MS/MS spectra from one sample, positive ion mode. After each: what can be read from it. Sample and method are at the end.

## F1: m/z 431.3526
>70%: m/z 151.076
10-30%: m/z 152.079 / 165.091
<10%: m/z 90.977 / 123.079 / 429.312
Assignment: Best ion formula, uncertain: C28H47O3+. A better scan would help confirm this. Retention time: 7.7 min.
Fragment ions: 165.091 C10H13O2+; 151.076 C9H11O2+; 123.079 C8H11O+

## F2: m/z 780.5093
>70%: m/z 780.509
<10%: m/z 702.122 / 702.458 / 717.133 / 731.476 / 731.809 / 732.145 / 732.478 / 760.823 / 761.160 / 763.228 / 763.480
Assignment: Precursor loses NH3 to 763.480, C6H6 to 702.458. Retention time: 10.0 min.

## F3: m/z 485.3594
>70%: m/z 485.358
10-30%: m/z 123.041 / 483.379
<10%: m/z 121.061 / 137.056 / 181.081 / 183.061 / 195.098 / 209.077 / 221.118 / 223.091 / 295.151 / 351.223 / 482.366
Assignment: Composition C29H50NaO4+; not identified further. Another ion of the same compound would help confirm this. Retention time: 8.2 min.

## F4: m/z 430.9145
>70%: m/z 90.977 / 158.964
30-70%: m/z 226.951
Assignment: Reads as inorganic or metal-containing ion. Retention time: 12.3 min.

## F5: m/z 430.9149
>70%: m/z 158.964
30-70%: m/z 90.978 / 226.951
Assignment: Reads as inorganic or metal-containing ion. Retention time: 12.2 min.

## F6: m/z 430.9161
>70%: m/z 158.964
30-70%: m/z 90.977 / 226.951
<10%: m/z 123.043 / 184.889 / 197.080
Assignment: Probably not a sample metabolite as such: salt cluster ion, C6H6O12Na7+. Retention time: 12.2 min.

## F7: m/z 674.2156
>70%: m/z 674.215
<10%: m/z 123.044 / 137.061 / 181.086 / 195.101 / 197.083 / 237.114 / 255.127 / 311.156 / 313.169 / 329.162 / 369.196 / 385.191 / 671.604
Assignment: Formula candidates: C25H40NO20+ 0.23. Retention time: 11.9 min.

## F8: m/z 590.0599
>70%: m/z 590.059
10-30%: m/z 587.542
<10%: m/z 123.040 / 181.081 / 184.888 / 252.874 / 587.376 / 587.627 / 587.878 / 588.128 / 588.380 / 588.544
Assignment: Reads as inorganic or metal-containing ion. Retention time: 9.8 min.

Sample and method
Organism or sample type: Mus musculus
Instrument: maXis
Preparation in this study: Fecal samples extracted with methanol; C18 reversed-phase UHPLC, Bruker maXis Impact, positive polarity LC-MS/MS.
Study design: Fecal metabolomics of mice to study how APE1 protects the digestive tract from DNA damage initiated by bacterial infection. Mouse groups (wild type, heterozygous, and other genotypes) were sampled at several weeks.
Extract: methanol
Method: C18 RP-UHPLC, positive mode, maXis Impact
Material: feces
Dataset: SEED Mouse Fecal
